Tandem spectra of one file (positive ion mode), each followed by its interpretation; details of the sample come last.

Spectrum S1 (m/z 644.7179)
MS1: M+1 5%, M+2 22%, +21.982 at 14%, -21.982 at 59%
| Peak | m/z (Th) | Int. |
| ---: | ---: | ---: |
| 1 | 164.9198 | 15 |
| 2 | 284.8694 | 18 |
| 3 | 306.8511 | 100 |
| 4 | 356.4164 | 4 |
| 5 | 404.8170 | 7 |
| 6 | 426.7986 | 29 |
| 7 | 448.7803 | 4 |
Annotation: Likely inorganic or metal-containing ion. Elutes at 17.9 min.

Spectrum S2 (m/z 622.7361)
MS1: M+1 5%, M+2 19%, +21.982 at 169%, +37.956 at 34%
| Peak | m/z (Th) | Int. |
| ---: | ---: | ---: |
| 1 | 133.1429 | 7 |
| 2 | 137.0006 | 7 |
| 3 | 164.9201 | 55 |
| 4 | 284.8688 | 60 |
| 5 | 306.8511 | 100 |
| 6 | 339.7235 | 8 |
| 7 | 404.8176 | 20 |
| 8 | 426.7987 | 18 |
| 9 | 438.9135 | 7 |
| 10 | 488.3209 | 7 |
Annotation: Likely inorganic or metal-containing ion. Elutes at 17.9 min.

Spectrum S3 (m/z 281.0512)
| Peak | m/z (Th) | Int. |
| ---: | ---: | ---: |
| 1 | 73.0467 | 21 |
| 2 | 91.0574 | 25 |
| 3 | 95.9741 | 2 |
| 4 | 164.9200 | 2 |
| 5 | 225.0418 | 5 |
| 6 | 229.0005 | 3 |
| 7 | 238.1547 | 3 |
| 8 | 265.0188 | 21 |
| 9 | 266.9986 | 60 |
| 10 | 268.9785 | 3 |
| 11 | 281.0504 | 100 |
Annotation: Likely siloxane background ion. Elutes at 18.0 min.

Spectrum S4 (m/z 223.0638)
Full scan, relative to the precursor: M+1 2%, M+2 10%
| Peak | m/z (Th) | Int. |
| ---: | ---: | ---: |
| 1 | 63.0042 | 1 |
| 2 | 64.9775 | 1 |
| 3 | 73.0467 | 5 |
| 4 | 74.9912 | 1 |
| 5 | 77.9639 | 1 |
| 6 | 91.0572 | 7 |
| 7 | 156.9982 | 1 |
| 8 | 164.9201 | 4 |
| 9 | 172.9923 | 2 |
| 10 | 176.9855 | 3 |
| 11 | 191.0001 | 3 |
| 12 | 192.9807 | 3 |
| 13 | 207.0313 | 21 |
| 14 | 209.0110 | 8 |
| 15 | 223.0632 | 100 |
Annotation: Likely siloxane background ion. Elutes at 18.1 min.

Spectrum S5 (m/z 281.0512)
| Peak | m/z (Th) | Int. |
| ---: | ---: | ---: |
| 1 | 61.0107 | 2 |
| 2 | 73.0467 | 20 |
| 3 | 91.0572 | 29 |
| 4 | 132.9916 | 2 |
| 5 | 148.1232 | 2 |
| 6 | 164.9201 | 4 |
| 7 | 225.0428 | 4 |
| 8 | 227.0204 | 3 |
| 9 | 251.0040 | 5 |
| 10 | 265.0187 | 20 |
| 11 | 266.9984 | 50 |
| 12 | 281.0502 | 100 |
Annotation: Likely siloxane background ion. Elutes at 18.1 min.

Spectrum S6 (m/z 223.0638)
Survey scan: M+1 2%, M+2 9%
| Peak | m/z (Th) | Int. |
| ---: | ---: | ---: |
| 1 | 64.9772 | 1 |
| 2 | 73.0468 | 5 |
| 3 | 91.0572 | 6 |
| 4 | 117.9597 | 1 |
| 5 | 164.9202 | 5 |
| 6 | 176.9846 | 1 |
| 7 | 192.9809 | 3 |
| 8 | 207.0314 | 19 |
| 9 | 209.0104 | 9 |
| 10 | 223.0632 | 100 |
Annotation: Likely siloxane background ion. Elutes at 18.2 min.

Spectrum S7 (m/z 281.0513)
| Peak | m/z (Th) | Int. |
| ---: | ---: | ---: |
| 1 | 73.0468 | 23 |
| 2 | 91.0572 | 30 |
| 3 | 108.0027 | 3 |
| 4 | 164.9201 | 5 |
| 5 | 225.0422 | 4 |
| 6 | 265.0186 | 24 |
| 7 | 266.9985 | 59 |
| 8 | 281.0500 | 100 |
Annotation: Likely siloxane background ion. Elutes at 18.2 min.

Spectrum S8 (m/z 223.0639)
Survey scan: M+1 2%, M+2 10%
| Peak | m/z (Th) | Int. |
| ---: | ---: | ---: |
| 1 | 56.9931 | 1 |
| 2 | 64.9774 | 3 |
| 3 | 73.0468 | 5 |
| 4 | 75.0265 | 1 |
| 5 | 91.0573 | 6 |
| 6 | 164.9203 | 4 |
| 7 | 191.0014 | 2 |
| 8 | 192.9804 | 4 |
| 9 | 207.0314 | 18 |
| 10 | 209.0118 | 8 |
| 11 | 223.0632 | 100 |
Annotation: Likely siloxane background ion. Elutes at 18.3 min.

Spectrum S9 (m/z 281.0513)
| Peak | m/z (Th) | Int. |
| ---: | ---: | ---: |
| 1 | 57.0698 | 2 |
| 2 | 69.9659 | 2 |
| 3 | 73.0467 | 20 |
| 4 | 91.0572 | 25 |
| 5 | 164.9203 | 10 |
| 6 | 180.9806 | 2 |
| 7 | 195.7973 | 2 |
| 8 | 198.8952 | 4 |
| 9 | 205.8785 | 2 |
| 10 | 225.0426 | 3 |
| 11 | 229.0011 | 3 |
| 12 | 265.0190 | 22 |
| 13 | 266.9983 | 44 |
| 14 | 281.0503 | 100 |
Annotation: Likely siloxane background ion. Elutes at 18.4 min.

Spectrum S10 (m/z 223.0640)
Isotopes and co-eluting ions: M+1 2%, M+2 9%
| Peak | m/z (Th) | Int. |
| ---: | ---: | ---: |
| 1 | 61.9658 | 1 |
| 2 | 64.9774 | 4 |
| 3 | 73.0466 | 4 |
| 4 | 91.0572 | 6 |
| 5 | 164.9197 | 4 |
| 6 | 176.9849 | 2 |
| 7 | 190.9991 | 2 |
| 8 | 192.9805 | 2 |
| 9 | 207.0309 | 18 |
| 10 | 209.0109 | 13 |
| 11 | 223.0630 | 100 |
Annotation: Likely siloxane background ion. Elutes at 18.5 min.

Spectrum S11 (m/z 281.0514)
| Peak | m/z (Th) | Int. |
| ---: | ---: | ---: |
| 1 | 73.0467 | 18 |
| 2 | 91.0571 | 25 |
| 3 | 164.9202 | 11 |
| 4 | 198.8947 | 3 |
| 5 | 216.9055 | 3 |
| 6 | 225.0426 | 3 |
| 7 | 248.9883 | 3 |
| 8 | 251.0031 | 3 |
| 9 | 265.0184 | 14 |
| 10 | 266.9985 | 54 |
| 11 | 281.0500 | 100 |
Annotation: Likely siloxane background ion. Elutes at 18.5 min.

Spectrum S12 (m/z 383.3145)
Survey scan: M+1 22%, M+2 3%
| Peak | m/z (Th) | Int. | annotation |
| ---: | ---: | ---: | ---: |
| 1 | 57.0700 | 93 | C4H9+ |
| 2 | 59.9208 | 24 |  |
| 3 | 71.0853 | 95 | C5H11+ |
| 4 | 81.0697 | 100 | C6H9+ |
| 5 | 85.1009 | 63 | C6H13+ |
| 6 | 95.0852 | 51 | C7H11+ |
| 7 | 155.1433 | 38 | C10H19O+ |
| 8 | 164.0521 | 24 |  |
| 9 | 187.9996 | 25 |  |
| 10 | 215.2465 | 22 |  |
| 11 | 262.7692 | 27 |  |
| 12 | 357.1598 | 25 |  |
Annotation: Tentative composition C23H43O4+. Elutes at 18.5 min.

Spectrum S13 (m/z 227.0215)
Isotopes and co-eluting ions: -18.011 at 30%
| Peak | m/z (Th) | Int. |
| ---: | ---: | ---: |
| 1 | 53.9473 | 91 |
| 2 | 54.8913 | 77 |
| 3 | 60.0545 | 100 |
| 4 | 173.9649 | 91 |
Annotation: Likely inorganic or metal-containing ion. Elutes at 18.5 min.

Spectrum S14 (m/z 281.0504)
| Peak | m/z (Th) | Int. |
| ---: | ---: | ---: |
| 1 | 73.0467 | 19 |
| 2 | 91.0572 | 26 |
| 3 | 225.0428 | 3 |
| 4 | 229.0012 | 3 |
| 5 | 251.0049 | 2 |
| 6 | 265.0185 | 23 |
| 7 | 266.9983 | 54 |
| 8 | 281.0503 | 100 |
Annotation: Likely siloxane background ion. Elutes at 18.6 min.

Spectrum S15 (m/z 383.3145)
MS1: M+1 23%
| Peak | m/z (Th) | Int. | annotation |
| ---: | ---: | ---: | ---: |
| 1 | 55.9292 | 14 |  |
| 2 | 57.0699 | 68 | C4H9+ |
| 3 | 71.0854 | 100 | C5H11+ |
| 4 | 81.0697 | 62 | C6H9+ |
| 5 | 85.1010 | 49 | C6H13+ |
| 6 | 91.9013 | 17 |  |
| 7 | 95.0856 | 82 | C7H11+ |
| 8 | 144.1328 | 20 |  |
| 9 | 155.1426 | 70 | C10H19O+ |
| 10 | 161.0259 | 20 |  |
| 11 | 179.7845 | 20 |  |
| 12 | 288.7412 | 22 |  |
Annotation: Tentative composition C23H43O4+. Elutes at 18.6 min.

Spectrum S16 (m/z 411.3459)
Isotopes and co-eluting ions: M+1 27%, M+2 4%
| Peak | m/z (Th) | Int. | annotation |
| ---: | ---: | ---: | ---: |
| 1 | 52.9037 | 25 |  |
| 2 | 52.9163 | 22 |  |
| 3 | 56.0195 | 20 |  |
| 4 | 57.0699 | 89 | C4H9+ |
| 5 | 67.0541 | 25 | C5H7+ |
| 6 | 70.0043 | 24 |  |
| 7 | 71.0854 | 85 | C5H11+ |
| 8 | 81.0697 | 45 | C6H9+ |
| 9 | 83.0853 | 29 | C6H11+ |
| 10 | 85.1011 | 68 | C6H13+ |
| 11 | 95.0855 | 100 | C7H11+ |
| 12 | 155.1423 | 35 | C10H19O+ |
| 13 | 411.3449 | 57 | C25H47O4+ (precursor) |
Annotation: Tentative composition C25H47O4+. Elutes at 18.6 min.

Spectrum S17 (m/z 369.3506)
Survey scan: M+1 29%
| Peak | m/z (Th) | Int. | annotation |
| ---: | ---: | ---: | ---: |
| 1 | 57.0700 | 34 | C4H9+ |
| 2 | 66.9071 | 16 |  |
| 3 | 71.0854 | 27 | C5H11+ |
| 4 | 81.0696 | 33 | C6H9+ |
| 5 | 95.0854 | 35 | C7H11+ |
| 6 | 97.1013 | 28 | C7H13+ |
| 7 | 109.1012 | 26 | C8H13+ |
| 8 | 111.9192 | 20 |  |
| 9 | 135.1165 | 41 | C10H15+ |
| 10 | 147.1162 | 81 | C11H15+ |
| 11 | 149.1326 | 19 | C11H17+ |
| 12 | 161.1325 | 36 | C12H17+ |
| 13 | 287.3297 | 21 |  |
| 14 | 369.3510 | 100 | C27H45+ (precursor) |
Annotation: [M+H-2H2O]+ of C27H48O2; a weak lead is 5-beta-cholestan-3-beta,6-beta-diol, CC(C)CCCC(C)C1CCC2C3CC(O)C4CC(O)CCC4(C)C3CCC12C or something close to it. Likely class: Steroids and steroid derivatives. Elutes at 18.6 min.

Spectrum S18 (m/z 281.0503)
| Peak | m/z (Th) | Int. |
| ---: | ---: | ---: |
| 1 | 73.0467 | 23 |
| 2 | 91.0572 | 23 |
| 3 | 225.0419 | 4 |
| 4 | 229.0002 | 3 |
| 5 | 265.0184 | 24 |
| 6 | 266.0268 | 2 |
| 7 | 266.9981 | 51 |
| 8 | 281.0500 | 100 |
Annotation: Likely siloxane background ion. Elutes at 18.7 min.

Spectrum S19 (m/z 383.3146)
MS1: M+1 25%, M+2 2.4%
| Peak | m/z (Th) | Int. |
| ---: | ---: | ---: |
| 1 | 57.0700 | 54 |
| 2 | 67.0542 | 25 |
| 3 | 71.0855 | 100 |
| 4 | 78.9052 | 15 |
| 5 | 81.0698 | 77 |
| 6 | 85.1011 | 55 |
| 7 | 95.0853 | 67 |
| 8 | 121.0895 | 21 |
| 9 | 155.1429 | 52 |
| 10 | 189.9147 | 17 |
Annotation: Formula candidates: C23H43O4+, score 0.89. If right, neutral C23H42O4, [M+H]+. Under C23H43O4+: peaks explained: 155.1429 C10H19O+, 95.0853 C7H11+, 85.1011 C6H13+, 81.0698 C6H9+, 71.0855 C5H11+, 67.0542 C5H7+, 57.0700 C4H9+. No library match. Elutes at 18.7 min.

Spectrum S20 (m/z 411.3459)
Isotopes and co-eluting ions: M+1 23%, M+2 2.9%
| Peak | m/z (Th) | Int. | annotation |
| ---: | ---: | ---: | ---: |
| 1 | 57.0699 | 93 | C4H9+ |
| 2 | 71.0855 | 100 | C5H11+ |
| 3 | 81.0698 | 41 | C6H9+ |
| 4 | 83.0853 | 37 | C6H11+ |
| 5 | 85.1011 | 60 | C6H13+ |
| 6 | 95.0853 | 73 | C7H11+ |
| 7 | 97.1012 | 27 | C7H13+ |
| 8 | 104.9236 | 26 |  |
| 9 | 109.1007 | 38 | C8H13+ |
| 10 | 193.1245 | 28 |  |
| 11 | 193.1433 | 26 | C9H21O4+ |
| 12 | 197.1222 | 25 |  |
| 13 | 329.7731 | 28 |  |
| 14 | 338.2899 | 24 |  |
| 15 | 411.3441 | 74 | C25H47O4+ (precursor) |
Annotation: Tentative composition C25H47O4+. Elutes at 18.7 min.

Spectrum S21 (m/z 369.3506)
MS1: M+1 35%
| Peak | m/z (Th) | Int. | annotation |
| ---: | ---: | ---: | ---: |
| 1 | 67.0538 | 19 | C5H7+ |
| 2 | 69.0734 | 18 |  |
| 3 | 81.0695 | 43 | C6H9+ |
| 4 | 95.0853 | 49 | C7H11+ |
| 5 | 119.0857 | 25 | C9H11+ |
| 6 | 123.1167 | 30 | C9H15+ |
| 7 | 135.1167 | 37 | C10H15+ |
| 8 | 147.1164 | 82 | C11H15+ |
| 9 | 161.1315 | 59 | C12H17+ |
| 10 | 175.1489 | 57 |  |
| 11 | 234.2865 | 24 |  |
| 12 | 259.2422 | 30 | C19H31+ (loss of C8H14) |
| 13 | 369.3510 | 100 | C27H45+ (precursor) |
Annotation: [M+H-2H2O]+ of C27H48O2; a weak lead is 5-beta-cholestan-3-beta,6-beta-diol, CC(C)CCCC(C)C1CCC2C3CC(O)C4CC(O)CCC4(C)C3CCC12C or something close to it. Likely class: Steroids and steroid derivatives. Elutes at 18.8 min.
Chance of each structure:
- 14% Cholestan-3-One, CC(C)CCCC(C)C1CCC2C3CCC4CC(=O)CCC4(C)C3CCC12C as [M+H-H2O]+
- 5% 5-beta-cholestan-3-beta,6-beta-diol, CC(C)CCCC(C)C1CCC2C3CC(O)C4CC(O)CCC4(C)C3CCC12C as [M+H-2H2O]+
- 5% CC(C)CCCC(C)C1CCC2C3CCC4CC(O)CC(O)C4(C)C3CCC12C as [M+H-2H2O]+
- 3% 5alpha-Hydroxycholesterol, CC(C)CCCC(C)C1CCC2C3CCC4(O)CC(O)CCC4(C)C3CCC12C as [M+H-2H2O]+
- 3% 5beta-cholestane-3alpha,7alpha-diol, CC(C)CCCC(C)C1CCC2C3C(O)CC4CC(O)CCC4(C)C3CCC12C as [M+H-2H2O]+
- 70% other

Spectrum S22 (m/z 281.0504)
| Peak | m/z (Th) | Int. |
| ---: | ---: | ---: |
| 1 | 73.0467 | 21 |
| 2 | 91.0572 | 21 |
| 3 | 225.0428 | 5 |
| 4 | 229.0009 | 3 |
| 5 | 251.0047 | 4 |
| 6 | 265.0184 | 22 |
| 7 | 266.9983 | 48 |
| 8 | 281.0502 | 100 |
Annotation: Likely siloxane background ion. Elutes at 18.8 min.

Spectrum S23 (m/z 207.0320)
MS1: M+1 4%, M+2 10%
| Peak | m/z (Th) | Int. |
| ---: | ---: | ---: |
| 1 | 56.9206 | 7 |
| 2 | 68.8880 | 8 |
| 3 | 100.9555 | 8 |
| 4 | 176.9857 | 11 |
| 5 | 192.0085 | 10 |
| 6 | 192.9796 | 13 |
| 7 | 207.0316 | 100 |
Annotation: Likely inorganic or metal-containing ion. Elutes at 18.8 min.

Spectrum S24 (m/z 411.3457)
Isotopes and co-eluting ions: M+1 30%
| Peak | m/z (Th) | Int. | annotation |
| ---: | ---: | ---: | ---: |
| 1 | 57.0699 | 100 | C4H9+ |
| 2 | 71.0854 | 87 | C5H11+ |
| 3 | 81.0700 | 58 | C6H9+ |
| 4 | 85.1009 | 63 | C6H13+ |
| 5 | 95.0854 | 87 | C7H11+ |
| 6 | 179.8536 | 26 |  |
| 7 | 355.1642 | 28 |  |
| 8 | 411.3476 | 47 | C25H47O4+ (precursor) |
Annotation: Tentative composition C25H47O4+. Elutes at 18.9 min.

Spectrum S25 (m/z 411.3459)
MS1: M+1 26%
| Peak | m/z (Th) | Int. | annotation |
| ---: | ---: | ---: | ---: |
| 1 | 57.0701 | 100 | C4H9+ |
| 2 | 67.0541 | 20 | C5H7+ |
| 3 | 71.0855 | 75 | C5H11+ |
| 4 | 81.0697 | 46 | C6H9+ |
| 5 | 83.0851 | 28 | C6H11+ |
| 6 | 85.1011 | 63 | C6H13+ |
| 7 | 95.0853 | 76 | C7H11+ |
| 8 | 109.1008 | 36 | C8H13+ |
| 9 | 123.0228 | 20 |  |
| 10 | 136.9035 | 20 |  |
| 11 | 144.1444 | 21 |  |
| 12 | 175.1480 | 19 | C13H19+ |
| 13 | 264.9597 | 18 |  |
| 14 | 411.3452 | 49 | C25H47O4+ (precursor) |
Annotation: Tentative composition C25H47O4+. Elutes at 19.0 min.

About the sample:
Organism: Homo sapiens
Mass spectrometer: Thermo Q Exactive Orbitrap
Preparation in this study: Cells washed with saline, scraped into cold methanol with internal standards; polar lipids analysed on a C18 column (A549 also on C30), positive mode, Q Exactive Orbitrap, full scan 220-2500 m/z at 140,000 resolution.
Strain: A549
Genotype: wild type
Treatment: 13C3 serine tracer
Material: lung cancer cells
Method: reversed phase C18, positive mode
Time: 24 hours
Data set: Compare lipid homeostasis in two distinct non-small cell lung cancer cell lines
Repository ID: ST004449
